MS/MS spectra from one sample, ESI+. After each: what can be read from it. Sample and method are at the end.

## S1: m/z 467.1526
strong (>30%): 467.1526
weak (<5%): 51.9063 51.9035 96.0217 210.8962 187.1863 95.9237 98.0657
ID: Best ion formula, uncertain: C20H28NaO11+. Another ion of the same compound would help confirm this.

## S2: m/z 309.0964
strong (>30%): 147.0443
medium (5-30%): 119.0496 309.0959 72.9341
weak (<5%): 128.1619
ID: Losses from the precursor: C6H10O5 to 147.0443. Best ion formula, uncertain: C15H17O7+. This scan alone may not settle the call.

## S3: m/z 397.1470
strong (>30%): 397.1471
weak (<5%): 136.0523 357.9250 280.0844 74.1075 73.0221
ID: Composition C17H26NaO9+; not identified further. Another ion of the same compound would help confirm this.

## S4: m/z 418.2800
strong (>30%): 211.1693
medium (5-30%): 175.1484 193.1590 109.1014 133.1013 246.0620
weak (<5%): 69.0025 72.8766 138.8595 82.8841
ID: Fragments: 211.1693 C13H23O2+, 193.1590 C13H21O+, 175.1484 C13H19+, 133.1013 C10H13+, 109.1014 C8H13+. C21H40NO7+; most likely C21H36O7 as [M+NH4]+. No structure assigned.

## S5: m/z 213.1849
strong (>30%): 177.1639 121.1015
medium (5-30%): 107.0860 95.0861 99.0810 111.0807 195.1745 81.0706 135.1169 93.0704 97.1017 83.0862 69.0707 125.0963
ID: Losses from the precursor: H2O to 195.1745, 2 H2O to 177.1639. Assigned ions: 177.1639 C13H21+, 107.0860 C8H11+, 95.0861 C7H11+. C13H25O2+; most likely C13H24O2 as [M+H]+. No structure assigned.

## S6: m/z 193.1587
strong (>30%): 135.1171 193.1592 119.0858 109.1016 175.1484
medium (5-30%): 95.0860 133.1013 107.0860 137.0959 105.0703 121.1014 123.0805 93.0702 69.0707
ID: Losses from the precursor: H2O to 175.1484, C4H8 to 137.0959. Fragment formulas: 135.1171 C10H15+, 119.0858 C9H11+, 109.1016 C8H13+. C13H21O+; most likely C13H20O as [M+H]+. No structure assigned.
Candidates for C13H20O [M+H]+, with the chance of each: 0.09 Ionone, CC(=O)C=CC1C(C)=CCCC1(C)C; 0.05 1-(3-methyl-6-prop-1-en-2-ylcyclohex-2-en-1-yl)propan-2-one, C=C(C)C1CCC(C)=CC1CC(C)=O; 0.04 pseudoionone, CC(=O)C=CC=C(C)CCC=C(C)C; 0.82 none of these

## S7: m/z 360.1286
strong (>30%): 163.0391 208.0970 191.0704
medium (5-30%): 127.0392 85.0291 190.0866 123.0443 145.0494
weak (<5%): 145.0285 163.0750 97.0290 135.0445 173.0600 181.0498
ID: Composition C15H22NO9+; not identified further. This scan alone may not settle the call.

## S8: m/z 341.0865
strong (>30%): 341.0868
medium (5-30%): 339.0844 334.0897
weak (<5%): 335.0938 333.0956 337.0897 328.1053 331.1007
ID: Composition C15H17O9+; not identified further. This scan alone may not settle the call.

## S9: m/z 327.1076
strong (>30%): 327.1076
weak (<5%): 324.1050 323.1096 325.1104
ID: Composition C15H19O8+; not identified further. This scan alone may not settle the call.

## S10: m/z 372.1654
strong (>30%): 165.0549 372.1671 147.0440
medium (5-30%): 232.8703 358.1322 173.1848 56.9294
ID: Fragments: 165.0549 C9H9O3+, 147.0440 C9H7O2+. Best ion formula, uncertain: C17H26NO8+.

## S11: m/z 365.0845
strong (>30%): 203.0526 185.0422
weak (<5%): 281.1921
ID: Main product ions: 203.0526 C6H12NaO6+, 185.0422 C6H10NaO5+. Best ion formula, uncertain: C15H18NaO9+.

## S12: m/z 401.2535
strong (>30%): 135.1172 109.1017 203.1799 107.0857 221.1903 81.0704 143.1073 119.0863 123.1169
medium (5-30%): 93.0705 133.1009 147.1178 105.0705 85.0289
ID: Losses from the precursor: C6H12O6 to 221.1903. Fragment formulas: 135.1172 C10H15+, 109.1017 C8H13+. C21H37O7+; most likely C21H36O7 as [M+H]+. No structure assigned.

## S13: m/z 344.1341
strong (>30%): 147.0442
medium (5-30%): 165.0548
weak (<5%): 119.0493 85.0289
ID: Fragments: 165.0548 C9H9O3+, 147.0442 C9H7O2+, 119.0493 C8H7O+. Tentatively Coumaroyl Hexoside, O=C(C=Cc1ccc(O)cc1)OC1OC(CO)C(O)C(O)C1O or a related isomer (C15H18O8, [M+NH4]+). Likely class: Cinnamic acids and derivatives.
Candidates for C15H18O8 [M+NH4]+, with the chance of each: 0.56 Coumaroyl Hexoside, O=C(C=Cc1ccc(O)cc1)OC1OC(CO)C(O)C(O)C1O; 0.05 O=C(C=Cc1ccccc1O)OC1OC(CO)C(O)C(O)C1O; 0.04 O=C(C=Cc1ccc(O)cc1)OCC1OC(O)C(O)C(O)C1O; 0.04 O=C(O)C=Cc1ccc(OC2OC(CO)C(O)C(O)C2O)cc1; 0.31 none of these

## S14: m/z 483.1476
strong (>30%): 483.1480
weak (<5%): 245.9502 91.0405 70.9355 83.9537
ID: Composition C20H28NaO12+; not identified further. Another ion of the same compound would help confirm this.

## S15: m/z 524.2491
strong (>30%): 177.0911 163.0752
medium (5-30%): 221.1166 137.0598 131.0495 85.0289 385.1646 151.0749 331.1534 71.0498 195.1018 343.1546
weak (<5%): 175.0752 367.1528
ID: Assigned ions: 177.0911 C11H13O2+, 163.0752 C10H11O2+, 137.0598 C8H9O2+. [M+NH4]+ of C26H34O10; probably Icariside E4, COc1cc(C2Oc3c(OC)cc(CCCO)cc3C2CO)ccc1OC1OC(C)C(O)C(O)C1O or a near isomer.
Candidates for C26H34O10 [M+NH4]+, with the chance of each: 0.24 Icariside E4, COc1cc(C2Oc3c(OC)cc(CCCO)cc3C2CO)ccc1OC1OC(C)C(O)C(O)C1O; 0.10 Dihydrodehydrodiconiferyl alcohol 9-O-, COc1cc(C2Oc3c(OC)cc(CCCO)cc3C2COC2OC(C)C(O)C(O)C2O)ccc1O; 0.07 COc1ccc(C2Oc3c(OC)cc(CCCO)cc3C2COC2OC(C)C(O)C(O)C2O)cc1O; 0.59 none of these

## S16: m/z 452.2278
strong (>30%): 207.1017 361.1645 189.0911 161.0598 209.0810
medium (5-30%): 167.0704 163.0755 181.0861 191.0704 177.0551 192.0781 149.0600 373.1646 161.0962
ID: Losses from the precursor: C3H9NO2 to 361.1645. Assigned ions: 361.1645 C20H25O6+, 207.1017 C12H15O3+, 189.0911 C12H13O2+. C23H34NO8+; most likely C23H30O8 as [M+NH4]+. No structure assigned.

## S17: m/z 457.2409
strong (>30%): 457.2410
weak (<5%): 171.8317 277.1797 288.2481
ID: Best ion formula, uncertain: C21H38NaO9+. This scan alone may not settle the call.

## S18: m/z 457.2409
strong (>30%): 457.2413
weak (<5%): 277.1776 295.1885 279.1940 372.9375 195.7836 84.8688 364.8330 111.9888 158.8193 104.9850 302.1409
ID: Losses from the precursor: C6H10O5 to 295.1885, C6H12O6 to 277.1776. Main product ions: 295.1885 C15H28NaO4+, 277.1776 C15H26NaO3+. Best ion formula, uncertain: C21H38NaO9+.

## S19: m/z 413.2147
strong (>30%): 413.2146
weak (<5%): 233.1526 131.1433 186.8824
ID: Losses from the precursor: C6H12O6 to 233.1526. Main product ions: 233.1526 C13H22NaO2+, 131.1433 C8H19O+. Best ion formula, uncertain: C19H34NaO8+.
Candidates for C19H34O8 [M+Na]+, with the chance of each: 0.11 CC(CCC1(O)C(C)CC(=O)CC1(C)C)OC1OC(CO)C(O)C(O)C1O; 0.89 none of these

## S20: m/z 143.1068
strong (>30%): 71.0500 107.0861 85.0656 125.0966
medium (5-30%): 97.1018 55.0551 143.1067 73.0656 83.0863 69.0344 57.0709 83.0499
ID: Losses from the precursor: H2O to 125.0966, 2 H2O to 107.0861, CH2O2 to 97.1018, C2H4O2 to 83.0863. Fragment formulas: 107.0861 C8H11+, 71.0500 C4H7O+. C8H15O2+; most likely C8H14O2 as [M+H]+. No structure assigned.

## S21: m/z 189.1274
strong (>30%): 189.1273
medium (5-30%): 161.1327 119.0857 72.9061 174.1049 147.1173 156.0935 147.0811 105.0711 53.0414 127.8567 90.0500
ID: Losses from the precursor: CO to 161.1327, C2H2O to 147.1173, C3H6 to 147.0811. Peaks explained: 161.1327 C12H17+, 119.0857 C9H11+. Best ion formula, uncertain: C13H17O+. May be an in-source fragment.

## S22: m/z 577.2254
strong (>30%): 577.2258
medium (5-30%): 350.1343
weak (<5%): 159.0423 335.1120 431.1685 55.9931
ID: Losses from the precursor: C6H10O4 to 431.1685. Best ion formula, uncertain: C27H38NaO12+.

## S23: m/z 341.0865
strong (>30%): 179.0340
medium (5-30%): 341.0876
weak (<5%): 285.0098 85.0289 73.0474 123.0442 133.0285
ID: Losses from the precursor: C6H10O5 to 179.0340. Tentatively Esculin, O=c1ccc2cc(OC3OC(CO)C(O)C(O)C3O)c(O)cc2o1 or a related isomer (C15H16O9, [M+H]+).
Candidates for C15H16O9 [M+H]+, with the chance of each: 0.21 Esculin, O=c1ccc2cc(OC3OC(CO)C(O)C(O)C3O)c(O)cc2o1; 0.04 Cichoriin, O=c1ccc2cc(O)c(OC3OC(CO)C(O)C(O)C3O)cc2o1; 0.75 none of these

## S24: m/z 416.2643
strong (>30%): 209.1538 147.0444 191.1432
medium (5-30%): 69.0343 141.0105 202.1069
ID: Best ion formula, uncertain: C21H38NO7+. This scan alone may not settle the call.

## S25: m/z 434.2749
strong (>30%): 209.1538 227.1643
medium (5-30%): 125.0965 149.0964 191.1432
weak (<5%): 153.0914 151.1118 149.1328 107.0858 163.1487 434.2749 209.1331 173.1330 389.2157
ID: Fragments: 227.1643 C13H23O3+, 209.1538 C13H21O2+, 191.1432 C13H19O+, 153.0914 C9H13O2+, 149.0964 C10H13O+, 125.0965 C8H13O+. C21H40NO8+; most likely C21H36O8 as [M+NH4]+. No structure assigned.

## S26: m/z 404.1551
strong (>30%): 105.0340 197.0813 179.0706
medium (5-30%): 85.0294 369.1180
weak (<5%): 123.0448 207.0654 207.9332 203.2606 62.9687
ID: Assigned ions: 197.0813 C10H13O4+, 179.0706 C10H11O3+, 105.0340 C7H5O+, 85.0294 C4H5O2+. Tentatively COC1C(C(=O)O)OC(OCC(O)COC(=O)c2ccccc2)C(O)C1O or a related isomer (C17H22O10, [M+NH4]+). Likely class: Organooxygen compounds.
Candidates for C17H22O10 [M+NH4]+, with the chance of each: 0.31 COC1C(C(=O)O)OC(OCC(O)COC(=O)c2ccccc2)C(O)C1O; 0.05 COC(=O)C1OC(OCC(O)COC(=O)c2ccccc2)C(O)C(O)C1O (in silico); 0.64 none of these

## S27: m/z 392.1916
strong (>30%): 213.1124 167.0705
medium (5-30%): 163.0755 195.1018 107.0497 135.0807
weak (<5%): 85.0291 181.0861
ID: Main product ions: 213.1124 C11H17O4+, 167.0705 C9H11O3+. Tentatively Dihydrosyringin, COc1cc(CCCO)cc(OC)c1OC1OC(CO)C(O)C(O)C1O or a related isomer (C17H26O9, [M+NH4]+). Likely class: Organooxygen compounds.
Candidates for C17H26O9 [M+NH4]+, with the chance of each: 0.60 Dihydrosyringin, COc1cc(CCCO)cc(OC)c1OC1OC(CO)C(O)C(O)C1O; 0.40 none of these

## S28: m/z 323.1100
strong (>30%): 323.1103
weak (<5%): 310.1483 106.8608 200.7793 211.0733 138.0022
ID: Composition C14H20NaO7+; not identified further. Another ion of the same compound would help confirm this.

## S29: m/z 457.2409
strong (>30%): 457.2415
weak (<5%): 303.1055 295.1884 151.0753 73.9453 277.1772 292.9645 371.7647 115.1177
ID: Losses from the precursor: C6H10O5 to 295.1884, C6H12O6 to 277.1772. Main product ions: 303.1055 C11H20NaO8+, 295.1884 C15H28NaO4+, 277.1772 C15H26NaO3+, 151.0753 C9H11O2+. Best ion formula, uncertain: C21H38NaO9+.
